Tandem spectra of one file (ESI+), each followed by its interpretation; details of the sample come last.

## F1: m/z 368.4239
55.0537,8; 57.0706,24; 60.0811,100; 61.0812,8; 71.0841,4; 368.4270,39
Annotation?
Likely docosyl(trimethyl)azanium, CCCCCCCCCCCCCCCCCCCCCC[N+](C)(C)C or a close isomer (C25H54N, [M]+). Likely class: Organonitrogen compounds. Estimated probability 0.75. Retention time: 8.8 min.
Fragment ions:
  55.0537 C4H7+
  57.0706 C4H9+
  60.0811 C3H10N+
  368.4270 C25H54N+ precursor
Structure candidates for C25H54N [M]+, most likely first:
  docosyl(trimethyl)azanium, CCCCCCCCCCCCCCCCCCCCCC[N+](C)(C)C, p=0.75
  something else, p=0.25

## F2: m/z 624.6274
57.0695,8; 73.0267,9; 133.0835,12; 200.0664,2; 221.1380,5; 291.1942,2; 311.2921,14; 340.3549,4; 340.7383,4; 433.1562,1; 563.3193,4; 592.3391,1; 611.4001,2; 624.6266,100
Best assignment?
Ion formula C40H82NO3+; adduct and structure open. A better scan would help confirm this. Retention time: 8.7 min.

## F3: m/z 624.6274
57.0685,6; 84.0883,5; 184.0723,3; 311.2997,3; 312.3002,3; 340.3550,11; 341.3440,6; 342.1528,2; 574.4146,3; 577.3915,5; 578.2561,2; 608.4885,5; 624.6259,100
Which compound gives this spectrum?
Ion formula C40H82NO3+; adduct and structure open. A better scan would help confirm this. Retention time: 8.9 min.

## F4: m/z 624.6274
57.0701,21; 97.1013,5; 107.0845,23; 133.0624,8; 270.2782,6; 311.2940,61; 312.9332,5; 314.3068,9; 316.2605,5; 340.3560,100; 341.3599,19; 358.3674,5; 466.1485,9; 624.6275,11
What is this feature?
C40H82NO3+; most likely C40H81NO3 as [M+H]+. No structure assigned. Estimated probability 0.71. Retention time: 8.8 min.
Fragment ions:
  57.0701 C4H9+
  97.1013 C7H13+
  107.0845 C8H11+
  270.2782 C17H36NO+
  311.2940 C20H39O2+
  314.3068 C19H40NO2+
  340.3560 C22H46NO+
  358.3674 C22H48NO2+
  624.6275 C40H82NO3+ precursor
Structure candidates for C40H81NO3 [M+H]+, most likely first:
  2-[2-hydroxyethyl(octadecyl)amino]ethyl octadecanoate, CCCCCCCCCCCCCCCCCCN(CCO)CCOC(=O)CCCCCCCCCCCCCCCCC, p=0.16
  something else, p=0.84

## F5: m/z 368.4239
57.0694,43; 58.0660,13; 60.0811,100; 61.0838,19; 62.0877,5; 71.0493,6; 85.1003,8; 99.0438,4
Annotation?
Likely docosyl(trimethyl)azanium, CCCCCCCCCCCCCCCCCCCCCC[N+](C)(C)C or a close isomer (C25H54N, [M]+). Likely class: Organonitrogen compounds. Estimated probability 0.76. Retention time: 8.9 min.
Fragment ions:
  57.0694 C4H9+
  58.0660 C3H8N+
  60.0811 C3H10N+
  85.1003 C6H13+
Structure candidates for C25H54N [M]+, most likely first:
  docosyl(trimethyl)azanium, CCCCCCCCCCCCCCCCCCCCCC[N+](C)(C)C, p=0.76
  something else, p=0.24

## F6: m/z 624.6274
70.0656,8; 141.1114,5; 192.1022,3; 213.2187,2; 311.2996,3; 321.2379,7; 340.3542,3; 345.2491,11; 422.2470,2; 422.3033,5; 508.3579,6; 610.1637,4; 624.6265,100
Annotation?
Tentative composition C40H82NO3+. A better scan would help confirm this. Retention time: 8.9 min.

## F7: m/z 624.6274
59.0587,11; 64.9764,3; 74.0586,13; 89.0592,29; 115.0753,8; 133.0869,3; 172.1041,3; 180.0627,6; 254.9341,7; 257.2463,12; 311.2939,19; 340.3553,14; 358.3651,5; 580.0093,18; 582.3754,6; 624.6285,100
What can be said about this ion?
Tentative composition C40H82NO3+. Estimated probability 0.68. Retention time: 8.8 min.
Fragment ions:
  115.0753 C6H11O2+
  257.2463 C16H33O2+
  311.2939 C20H39O2+
  340.3553 C22H46NO+
  624.6285 C40H82NO3+ precursor
Structure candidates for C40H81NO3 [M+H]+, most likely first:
  2-[2-hydroxyethyl(octadecyl)amino]ethyl octadecanoate, CCCCCCCCCCCCCCCCCCN(CCO)CCOC(=O)CCCCCCCCCCCCCCCCC, p=0.14
  something else, p=0.86

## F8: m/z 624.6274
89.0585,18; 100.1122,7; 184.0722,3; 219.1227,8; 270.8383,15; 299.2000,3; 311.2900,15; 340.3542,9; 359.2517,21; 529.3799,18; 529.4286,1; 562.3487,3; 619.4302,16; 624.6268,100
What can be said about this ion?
Ion formula C40H82NO3+; adduct and structure open. A better scan would help confirm this. Retention time: 8.7 min.

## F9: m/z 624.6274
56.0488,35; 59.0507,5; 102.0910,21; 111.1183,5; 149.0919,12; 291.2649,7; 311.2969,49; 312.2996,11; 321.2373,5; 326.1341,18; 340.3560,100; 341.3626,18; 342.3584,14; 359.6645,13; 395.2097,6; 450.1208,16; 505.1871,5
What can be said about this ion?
Tentative composition C40H82NO3+. Estimated probability 0.76. Retention time: 8.7 min.
Fragment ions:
  56.0488 C3H6N+
  102.0910 C5H12NO+
  340.3560 C22H46NO+

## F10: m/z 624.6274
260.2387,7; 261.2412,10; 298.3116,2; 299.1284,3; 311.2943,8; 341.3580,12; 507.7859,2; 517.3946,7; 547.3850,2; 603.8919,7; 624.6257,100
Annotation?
Ion formula C40H82NO3+; adduct and structure open. A better scan would help confirm this. Retention time: 8.9 min.

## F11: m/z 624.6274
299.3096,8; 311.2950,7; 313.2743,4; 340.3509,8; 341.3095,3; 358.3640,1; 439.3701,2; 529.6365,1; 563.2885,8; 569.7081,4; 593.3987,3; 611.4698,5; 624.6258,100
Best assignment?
Ion formula C40H82NO3+; adduct and structure open. A better scan would help confirm this. Retention time: 8.8 min.

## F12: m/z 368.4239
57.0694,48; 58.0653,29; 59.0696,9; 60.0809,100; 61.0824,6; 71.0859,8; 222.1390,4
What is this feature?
Likely docosyl(trimethyl)azanium, CCCCCCCCCCCCCCCCCCCCCC[N+](C)(C)C or a close isomer (C25H54N, [M]+). Likely class: Organonitrogen compounds. Estimated probability 0.77. Retention time: 8.8 min.
Fragment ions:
  57.0694 C4H9+
  58.0653 C3H8N+
  60.0809 C3H10N+
  71.0859 C5H11+
Structure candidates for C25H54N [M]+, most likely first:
  docosyl(trimethyl)azanium, CCCCCCCCCCCCCCCCCCCCCC[N+](C)(C)C, p=0.77
  something else, p=0.23

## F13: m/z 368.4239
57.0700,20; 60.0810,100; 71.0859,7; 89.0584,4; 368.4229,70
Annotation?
Likely docosyl(trimethyl)azanium, CCCCCCCCCCCCCCCCCCCCCC[N+](C)(C)C or a close isomer (C25H54N, [M]+). Likely class: Organonitrogen compounds. Estimated probability 0.77. Retention time: 8.9 min.
Fragment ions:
  57.0700 C4H9+
  60.0810 C3H10N+
  71.0859 C5H11+
  368.4229 C25H54N+ precursor
Structure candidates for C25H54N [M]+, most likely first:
  docosyl(trimethyl)azanium, CCCCCCCCCCCCCCCCCCCCCC[N+](C)(C)C, p=0.77
  something else, p=0.23

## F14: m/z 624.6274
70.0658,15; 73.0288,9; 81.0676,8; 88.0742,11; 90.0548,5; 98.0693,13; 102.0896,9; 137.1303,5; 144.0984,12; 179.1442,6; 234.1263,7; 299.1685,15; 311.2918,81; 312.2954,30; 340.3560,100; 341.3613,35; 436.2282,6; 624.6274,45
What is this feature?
Ion formula C40H82NO3+; adduct and structure open. A better scan would help confirm this. Retention time: 8.9 min.

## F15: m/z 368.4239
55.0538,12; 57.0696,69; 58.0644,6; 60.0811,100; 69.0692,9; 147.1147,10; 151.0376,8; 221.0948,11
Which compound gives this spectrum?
Likely docosyl(trimethyl)azanium, CCCCCCCCCCCCCCCCCCCCCC[N+](C)(C)C or a close isomer (C25H54N, [M]+). Likely class: Organonitrogen compounds. Estimated probability 0.75. Retention time: 8.8 min.
Fragment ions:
  55.0538 C4H7+
  57.0696 C4H9+
  58.0644 C3H8N+
  60.0811 C3H10N+
  69.0692 C5H9+
Structure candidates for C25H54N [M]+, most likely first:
  docosyl(trimethyl)azanium, CCCCCCCCCCCCCCCCCCCCCC[N+](C)(C)C, p=0.75
  something else, p=0.25

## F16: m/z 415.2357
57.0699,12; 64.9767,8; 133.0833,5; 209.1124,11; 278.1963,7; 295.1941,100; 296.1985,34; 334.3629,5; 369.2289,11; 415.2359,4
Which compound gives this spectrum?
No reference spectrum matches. Formula: undetermined. Neutral losses: CH2O2 to 369.2289. By mass alone: 57.0699 C4H9+. Retention time: 8.6 min.

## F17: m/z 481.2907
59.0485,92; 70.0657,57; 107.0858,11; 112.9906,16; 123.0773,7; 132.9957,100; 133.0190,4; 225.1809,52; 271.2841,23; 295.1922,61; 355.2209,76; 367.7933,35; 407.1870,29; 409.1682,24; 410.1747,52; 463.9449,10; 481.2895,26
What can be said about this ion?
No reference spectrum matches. Formula: undetermined. By mass alone: 107.0858 C8H11+, 70.0657 C4H8N+, 59.0485 C3H7O+. Retention time: 8.7 min.

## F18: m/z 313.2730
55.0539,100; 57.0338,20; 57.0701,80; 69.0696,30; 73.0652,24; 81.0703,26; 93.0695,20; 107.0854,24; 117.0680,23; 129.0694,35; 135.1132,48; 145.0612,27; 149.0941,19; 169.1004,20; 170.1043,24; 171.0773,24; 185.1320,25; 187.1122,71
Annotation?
Tentative composition C19H37O3+. Some main peaks are unassigned, so the spectrum may be mixed. Retention time: 8.6 min.

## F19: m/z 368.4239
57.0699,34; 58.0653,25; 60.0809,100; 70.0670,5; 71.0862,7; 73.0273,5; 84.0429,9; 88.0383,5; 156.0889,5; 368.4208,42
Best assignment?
Tentatively docosyl(trimethyl)azanium, CCCCCCCCCCCCCCCCCCCCCC[N+](C)(C)C or a related isomer (C25H54N, [M]+). A better scan would help confirm this. Estimated probability 0.63. Retention time: 8.9 min.
Fragment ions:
  57.0699 C4H9+
  58.0653 C3H8N+
  60.0809 C3H10N+
  71.0862 C5H11+
  368.4208 C25H54N+ precursor
Structure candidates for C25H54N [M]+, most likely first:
  docosyl(trimethyl)azanium, CCCCCCCCCCCCCCCCCCCCCC[N+](C)(C)C, p=0.63
  something else, p=0.37

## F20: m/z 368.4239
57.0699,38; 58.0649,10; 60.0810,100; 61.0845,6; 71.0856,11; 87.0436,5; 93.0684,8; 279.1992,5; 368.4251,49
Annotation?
Likely docosyl(trimethyl)azanium, CCCCCCCCCCCCCCCCCCCCCC[N+](C)(C)C or a close isomer (C25H54N, [M]+). Estimated probability 0.76. Retention time: 8.8 min.
Fragment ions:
  57.0699 C4H9+
  58.0649 C3H8N+
  60.0810 C3H10N+
  71.0856 C5H11+
  368.4251 C25H54N+ precursor
Structure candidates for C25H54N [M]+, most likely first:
  docosyl(trimethyl)azanium, CCCCCCCCCCCCCCCCCCCCCC[N+](C)(C)C, p=0.76
  something else, p=0.24

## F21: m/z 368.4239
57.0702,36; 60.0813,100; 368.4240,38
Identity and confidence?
Likely docosyl(trimethyl)azanium, CCCCCCCCCCCCCCCCCCCCCC[N+](C)(C)C or a close isomer (C25H54N, [M]+). Estimated probability 0.76. Retention time: 8.8 min.
Fragment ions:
  57.0702 C4H9+
  60.0813 C3H10N+
  368.4240 C25H54N+ precursor
Structure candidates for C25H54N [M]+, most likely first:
  docosyl(trimethyl)azanium, CCCCCCCCCCCCCCCCCCCCCC[N+](C)(C)C, p=0.76
  something else, p=0.24

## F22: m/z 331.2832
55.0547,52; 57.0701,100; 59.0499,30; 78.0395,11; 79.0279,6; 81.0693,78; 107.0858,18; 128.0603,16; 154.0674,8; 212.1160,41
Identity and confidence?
Tentative composition C19H39O4+. Estimated probability 0.82. Retention time: 8.6 min.
Fragment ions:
  55.0547 C4H7+
  57.0701 C4H9+
  59.0499 C3H7O+
  81.0693 C6H9+
  107.0858 C8H11+
Structure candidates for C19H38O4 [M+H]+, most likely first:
  methyl 9,10-dihydroxyoctadecanoate, CCCCCCCCC(O)C(O)CCCCCCCC(=O)OC, p=0.12
  something else, p=0.88

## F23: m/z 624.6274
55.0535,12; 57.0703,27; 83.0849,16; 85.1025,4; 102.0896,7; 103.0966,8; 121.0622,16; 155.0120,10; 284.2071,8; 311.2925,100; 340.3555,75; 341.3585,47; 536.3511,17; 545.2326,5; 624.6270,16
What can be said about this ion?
C40H82NO3+; most likely C40H81NO3 as [M+H]+. No structure assigned. Estimated probability 0.70. Retention time: 8.7 min.
Fragment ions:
  55.0535 C4H7+
  57.0703 C4H9+
  83.0849 C6H11+
  311.2925 C20H39O2+
  340.3555 C22H46NO+
  624.6270 C40H82NO3+ precursor
Structure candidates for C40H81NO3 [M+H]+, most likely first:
  2-[2-hydroxyethyl(octadecyl)amino]ethyl octadecanoate, CCCCCCCCCCCCCCCCCCN(CCO)CCOC(=O)CCCCCCCCCCCCCCCCC, p=0.16
  something else, p=0.84

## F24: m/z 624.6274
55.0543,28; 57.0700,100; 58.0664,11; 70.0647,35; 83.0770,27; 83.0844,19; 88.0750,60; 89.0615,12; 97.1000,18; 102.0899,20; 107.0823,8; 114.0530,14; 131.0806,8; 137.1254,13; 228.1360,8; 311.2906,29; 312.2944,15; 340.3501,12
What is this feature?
Tentative composition C40H82NO3+. A better scan would help confirm this. Estimated probability 0.87. Retention time: 8.9 min.
Fragment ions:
  55.0543 C4H7+
  57.0700 C4H9+
  70.0647 C4H8N+
  83.0844 C6H11+
  88.0750 C4H10NO+
Structure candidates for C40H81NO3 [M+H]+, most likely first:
  2-[2-hydroxyethyl(octadecyl)amino]ethyl octadecanoate, CCCCCCCCCCCCCCCCCCN(CCO)CCOC(=O)CCCCCCCCCCCCCCCCC, p=0.13
  something else, p=0.87

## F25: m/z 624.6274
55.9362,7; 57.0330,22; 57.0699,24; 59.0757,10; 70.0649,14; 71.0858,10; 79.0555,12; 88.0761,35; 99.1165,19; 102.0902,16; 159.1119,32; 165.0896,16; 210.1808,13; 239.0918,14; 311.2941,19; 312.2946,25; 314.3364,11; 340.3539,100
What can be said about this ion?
Ion formula C40H82NO3+; adduct and structure open. A better scan would help confirm this. Retention time: 8.8 min.

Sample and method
Sample origin: Tolypocladium inflatum
Mass spectrometer: 6545 Q-TOF LC/MS
Preparation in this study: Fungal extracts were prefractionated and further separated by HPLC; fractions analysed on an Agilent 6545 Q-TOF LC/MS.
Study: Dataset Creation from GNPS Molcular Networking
Tags: fungi, peptaibols, peptaibiotics, tolypocladamide
Repository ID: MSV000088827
